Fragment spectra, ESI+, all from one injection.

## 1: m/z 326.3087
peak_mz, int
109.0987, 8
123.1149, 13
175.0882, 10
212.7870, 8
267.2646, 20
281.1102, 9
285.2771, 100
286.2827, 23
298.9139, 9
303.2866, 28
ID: Ion formula probably C20H40NO2+. (p = 0.69). Observed at 0.9 min.
Candidates for C20H36O2 [M+NH4]+, with the chance of each: Sclareol, C=CC(C)(O)CCC1C(C)(O)CCC2C(C)(C)CCCC21C, p=10%; not listed, p=90%

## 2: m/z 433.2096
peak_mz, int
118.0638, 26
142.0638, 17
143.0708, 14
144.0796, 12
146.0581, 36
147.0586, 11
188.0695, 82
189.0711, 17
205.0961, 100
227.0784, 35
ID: Likely formula C21H28N4O6 ([M+H]+, ion C21H29N4O6+). This scan alone may not settle the call. (p = 0.91). Observed at 1.1 min.

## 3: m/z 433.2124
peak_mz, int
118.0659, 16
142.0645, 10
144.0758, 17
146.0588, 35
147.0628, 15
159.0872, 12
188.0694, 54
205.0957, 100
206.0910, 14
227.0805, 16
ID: Ion formula probably C26H29N2O4+. (p = 0.62). Observed at 1.1 min.
Candidates for C26H28N2O4 [M+H]+, with the chance of each: C#CCOc1ccccc1CCCCCC(=O)NC(Cc1c[nH]c2ccccc12)C(=O)O (in silico), p=14%; not listed, p=86%

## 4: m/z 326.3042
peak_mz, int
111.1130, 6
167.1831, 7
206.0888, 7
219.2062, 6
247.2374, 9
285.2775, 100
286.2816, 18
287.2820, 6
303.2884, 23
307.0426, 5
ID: Ion formula probably C20H40NO2+. This scan alone may not settle the call. (p = 0.71). Observed at 1.3 min.
Candidates for C20H36O2 [M+NH4]+, with the chance of each: Sclareol, C=CC(C)(O)CCC1C(C)(O)CCC2C(C)(C)CCCC21C, p=16%; not listed, p=84%

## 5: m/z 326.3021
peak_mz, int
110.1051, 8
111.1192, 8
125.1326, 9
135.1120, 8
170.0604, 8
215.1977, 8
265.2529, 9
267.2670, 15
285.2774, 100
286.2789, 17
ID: Ion formula probably C20H40NO2+. (p = 0.69). Observed at 1.4 min.

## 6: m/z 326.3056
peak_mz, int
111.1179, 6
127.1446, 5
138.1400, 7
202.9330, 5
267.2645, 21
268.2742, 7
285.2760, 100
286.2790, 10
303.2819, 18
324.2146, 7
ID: Ion formula probably C20H40NO2+. This scan alone may not settle the call. (p = 0.69). Observed at 1.5 min.

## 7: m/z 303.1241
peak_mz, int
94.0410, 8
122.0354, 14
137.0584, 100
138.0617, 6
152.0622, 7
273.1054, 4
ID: Likely formula C17H18O5 ([M+H]+, ion C17H19O5+). This scan alone may not settle the call. (p = 0.74). Observed at 2.2 min.

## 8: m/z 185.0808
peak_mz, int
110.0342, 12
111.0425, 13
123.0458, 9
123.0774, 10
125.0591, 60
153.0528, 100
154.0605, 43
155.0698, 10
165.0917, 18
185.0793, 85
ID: [M+H]+ of C9H12O4; best candidate, uncertain: 3,4,5-Trimethoxyphenol, COc1cc(O)cc(OC)c1OC. (p = 0.57). Observed at 2.2 min.
Candidates for C9H12O4 [M+H]+, with the chance of each: 3,4,5-Trimethoxyphenol, COc1cc(O)cc(OC)c1OC, p=57%; 2,4,5-trimethoxyphenol, COc1cc(OC)c(OC)cc1O, p=7%; 2,3,5-trimethoxyphenol, COc1cc(O)c(OC)c(OC)c1, p=4%; 2,4,6-Trimethoxyphenol, COc1cc(OC)c(O)c(OC)c1, p=3%; not listed, p=29%

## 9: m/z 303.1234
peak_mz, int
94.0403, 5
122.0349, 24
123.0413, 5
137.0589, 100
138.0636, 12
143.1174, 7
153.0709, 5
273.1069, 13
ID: Likely formula C17H18O5 ([M+H]+, ion C17H19O5+). (p = 0.72). Observed at 2.2 min.

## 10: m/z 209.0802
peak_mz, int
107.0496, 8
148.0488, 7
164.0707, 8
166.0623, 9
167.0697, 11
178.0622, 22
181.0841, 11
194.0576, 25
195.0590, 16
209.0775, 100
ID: Ion formula probably C11H13O4+. Observed at 2.3 min.

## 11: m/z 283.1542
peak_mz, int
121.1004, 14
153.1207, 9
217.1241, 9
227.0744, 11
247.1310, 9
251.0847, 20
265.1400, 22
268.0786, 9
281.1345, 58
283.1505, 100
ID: Ion formula probably C15H23O5+. This scan alone may not settle the call. Observed at 2.5 min.

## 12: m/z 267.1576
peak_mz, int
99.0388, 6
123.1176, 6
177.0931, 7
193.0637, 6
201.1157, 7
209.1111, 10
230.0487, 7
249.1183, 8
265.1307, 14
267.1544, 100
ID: Ion formula probably C15H23O4+. This scan alone may not settle the call. Observed at 2.6 min.

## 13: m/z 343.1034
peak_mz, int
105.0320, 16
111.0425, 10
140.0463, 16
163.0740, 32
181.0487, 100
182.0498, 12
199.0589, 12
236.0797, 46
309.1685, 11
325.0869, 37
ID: Likely formula C15H20O10 ([M+H-H2O]+, ion C15H19O9+). This scan alone may not settle the call. (p = 0.72). Observed at 2.7 min.
Candidates for C15H20O10 [M+H-H2O]+, with the chance of each: COc1cc(C(=O)OCC2OC(O)C(O)C(O)C2O)cc(OC)c1O, p=24%; Benzoic acid + 1O, 2MeO, O-Hex, COc1cc(C(=O)OC2OC(CO)C(O)C(O)C2O)cc(OC)c1O, p=7%; COc1cc(C(=O)OC2C(O)OC(CO)C(O)C2O)cc(OC)c1O, p=4%; COc1cc(C(=O)OC2C(O)C(O)OC(CO)C2O)cc(OC)c1O (in silico), p=3%; not listed, p=62%

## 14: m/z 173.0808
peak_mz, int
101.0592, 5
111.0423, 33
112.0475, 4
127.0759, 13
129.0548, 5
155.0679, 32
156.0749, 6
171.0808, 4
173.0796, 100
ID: Ion formula probably C8H13O4+. This scan alone may not settle the call. (p = 0.75). Observed at 2.7 min.
Candidates, with the chance of each: 6-(2-hydroxyethoxy)-6-oxohexanoic acid, O=C(O)CCCCC(=O)OCCO as [M+H-H2O]+, p=6%; 1,4-dioxecane-5,10-dione, O=C1CCCCC(=O)OCCO1 as [M+H]+, p=6%; not listed, p=88%

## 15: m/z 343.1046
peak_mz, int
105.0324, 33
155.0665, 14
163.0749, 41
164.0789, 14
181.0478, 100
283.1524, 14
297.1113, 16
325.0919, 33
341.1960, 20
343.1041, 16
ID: Likely formula C15H20O10 ([M+H-H2O]+, ion C15H19O9+). This scan alone may not settle the call. (p = 0.85). Observed at 2.9 min.
Candidates, with the chance of each: COc1cc(C(=O)OCC2OC(O)C(O)C(O)C2O)cc(OC)c1O as [M+H-H2O]+, p=43%; COc1cc2cc(OC)c1OC1OC(COC2=O)C(O)C(O)C1O as [M+H]+, p=4%; COc1cc(C(=O)OC2C(O)OC(CO)C(O)C2O)cc(OC)c1O as [M+H-H2O]+, p=4%; COc1cc(C(=O)OCC(O)C(O)C(O)C(O)C=O)cc(OC)c1O as [M+H-H2O]+ (in silico), p=3%; not listed, p=46%

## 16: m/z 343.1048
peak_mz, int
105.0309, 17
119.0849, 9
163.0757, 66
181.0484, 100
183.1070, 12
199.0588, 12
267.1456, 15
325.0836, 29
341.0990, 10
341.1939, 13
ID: Likely formula C15H20O10 ([M+H-H2O]+, ion C15H19O9+). This scan alone may not settle the call. (p = 0.81). Observed at 2.9 min.
Candidates, with the chance of each: COc1cc(C(=O)OCC2OC(O)C(O)C(O)C2O)cc(OC)c1O as [M+H-H2O]+, p=38%; COc1cc2cc(OC)c1OC1OC(COC2=O)C(O)C(O)C1O as [M+H]+, p=4%; COc1cc(C(=O)OC2C(O)OC(CO)C(O)C2O)cc(OC)c1O as [M+H-H2O]+, p=3%; not listed, p=55%

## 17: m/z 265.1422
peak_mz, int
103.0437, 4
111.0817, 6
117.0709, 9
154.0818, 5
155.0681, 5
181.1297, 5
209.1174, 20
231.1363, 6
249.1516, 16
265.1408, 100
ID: Ion formula probably C15H21O4+. This scan alone may not settle the call. Observed at 3.1 min.

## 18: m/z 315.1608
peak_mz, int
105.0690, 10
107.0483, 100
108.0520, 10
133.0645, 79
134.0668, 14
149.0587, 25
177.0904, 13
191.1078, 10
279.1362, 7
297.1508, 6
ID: Ion formula probably C19H23O4+. This scan alone may not settle the call. (p = 0.80). Observed at 3.2 min.
Candidates for C19H22O4 [M+H]+, with the chance of each: Platyphyllonol, O=C(CCc1ccc(O)cc1)CC(O)CCc1ccc(O)cc1, p=13%; not listed, p=87%

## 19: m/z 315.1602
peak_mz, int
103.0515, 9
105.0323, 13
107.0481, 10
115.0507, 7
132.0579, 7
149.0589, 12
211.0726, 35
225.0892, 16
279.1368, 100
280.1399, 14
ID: Likely formula C19H22O4 ([M+H]+, ion C19H23O4+). (p = 0.80). Observed at 3.4 min.

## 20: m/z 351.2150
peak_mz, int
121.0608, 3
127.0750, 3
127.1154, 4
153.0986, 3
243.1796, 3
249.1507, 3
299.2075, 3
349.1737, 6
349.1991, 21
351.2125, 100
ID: Ion formula probably C18H32NaO5+. This ion alone may not settle the call. Observed at 3.7 min.

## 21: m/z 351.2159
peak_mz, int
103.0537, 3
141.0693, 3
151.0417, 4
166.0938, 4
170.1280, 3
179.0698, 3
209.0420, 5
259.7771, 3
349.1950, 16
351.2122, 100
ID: Ion formula probably C18H32NaO5+. This ion alone may not settle the call. Observed at 3.7 min.

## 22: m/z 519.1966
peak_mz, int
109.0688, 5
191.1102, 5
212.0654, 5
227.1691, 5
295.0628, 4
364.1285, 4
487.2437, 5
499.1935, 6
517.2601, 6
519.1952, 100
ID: Ion formula probably C23H32N2NaO10+. This ion alone may not settle the call. (p = 0.66). Observed at 3.8 min.

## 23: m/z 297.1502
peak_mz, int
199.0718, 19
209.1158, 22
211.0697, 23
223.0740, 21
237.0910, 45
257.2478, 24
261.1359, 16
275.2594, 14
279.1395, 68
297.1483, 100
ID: Ion formula probably C19H21O3+. (p = 0.73). Observed at 3.8 min.
Candidates for C19H20O3 [M+H]+, with the chance of each: Cryptotanshinone, CC1COC2=C1C(=O)C(=O)c1c2ccc2c1CCCC2(C)C, p=16%; CC1CC2=C(O1)c1ccc3c(c1C(=O)C2=O)CCCC3(C)C, p=6%; not listed, p=78%

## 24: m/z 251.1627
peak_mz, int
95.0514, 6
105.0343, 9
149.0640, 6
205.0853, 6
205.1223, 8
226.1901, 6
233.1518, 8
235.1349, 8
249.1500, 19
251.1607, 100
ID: Ion formula probably C15H23O3+. This scan alone may not settle the call. Observed at 3.9 min.

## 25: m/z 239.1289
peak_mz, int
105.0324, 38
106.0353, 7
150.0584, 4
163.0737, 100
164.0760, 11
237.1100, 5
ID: Likely formula C13H18O4 ([M+H]+, ion C13H19O4+). Class: Benzene and substituted derivatives. This scan alone may not settle the call. (p = 0.85). Observed at 3.9 min.
Candidates for C13H18O4 [M+H]+, with the chance of each: 1-(2-hydroxypropoxy)propan-2-yl benzoate, CC(O)COCC(C)OC(=O)c1ccccc1, p=16%; 1-(1-hydroxypropan-2-yloxy)propan-2-yl benzoate, CC(CO)OCC(C)OC(=O)c1ccccc1, p=7%; 2-(2-hydroxypropoxy)propyl benzoate, CC(O)COC(C)COC(=O)c1ccccc1, p=7%; 3-(3-hydroxypropoxy)propyl benzoate, O=C(OCCCOCCCO)c1ccccc1, p=5%; 2-(1-hydroxypropan-2-yloxy)propyl benzoate, CC(CO)OC(C)COC(=O)c1ccccc1, p=4%; not listed, p=61%

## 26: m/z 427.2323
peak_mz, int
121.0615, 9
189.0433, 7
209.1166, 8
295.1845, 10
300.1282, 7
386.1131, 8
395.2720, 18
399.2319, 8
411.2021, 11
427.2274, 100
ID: Composition C20H36NaO8+; not identified further. This ion alone may not settle the call. Observed at 4.1 min.

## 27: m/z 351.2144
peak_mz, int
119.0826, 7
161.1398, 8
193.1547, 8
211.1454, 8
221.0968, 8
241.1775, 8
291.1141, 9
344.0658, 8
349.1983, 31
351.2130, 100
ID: Ion formula probably C18H32NaO5+. This ion alone may not settle the call. Observed at 4.4 min.

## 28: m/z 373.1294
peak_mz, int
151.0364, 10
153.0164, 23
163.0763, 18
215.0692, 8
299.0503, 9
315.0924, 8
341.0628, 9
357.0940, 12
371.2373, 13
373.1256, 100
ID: [M+H]+ of C20H20O7; best candidate, uncertain: Sinensetin, COc1ccc(-c2cc(=O)c3c(OC)c(OC)c(OC)cc3o2)cc1OC. Observed at 4.4 min.

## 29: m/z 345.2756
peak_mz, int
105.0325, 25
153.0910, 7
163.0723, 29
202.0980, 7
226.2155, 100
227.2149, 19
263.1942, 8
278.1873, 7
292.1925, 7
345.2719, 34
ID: [M+H]+ of C18H36N2O4; probably CCCCCCCCCCCC(=O)NCCN(CCO)CC(=O)O or a near isomer. (p = 0.73). Observed at 4.5 min.
Candidates for C18H36N2O4 [M+H]+, with the chance of each: CCCCCCCCCCCC(=O)NCCN(CCO)CC(=O)O, p=73%; not listed, p=27%

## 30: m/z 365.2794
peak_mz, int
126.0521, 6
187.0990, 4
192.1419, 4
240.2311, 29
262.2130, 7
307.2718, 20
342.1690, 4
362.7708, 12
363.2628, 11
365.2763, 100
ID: Tentatively Lauramidopropyl betaine, CCCCCCCCCCCC(=O)NCCC[N+](C)(C)CC(=O)[O-] or a related isomer (C19H38N2O3, [M+Na]+). Observed at 4.6 min.

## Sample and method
Organism: Homo sapiens
Acquired on: maXis
Sample metadata: material: skin swab
Title: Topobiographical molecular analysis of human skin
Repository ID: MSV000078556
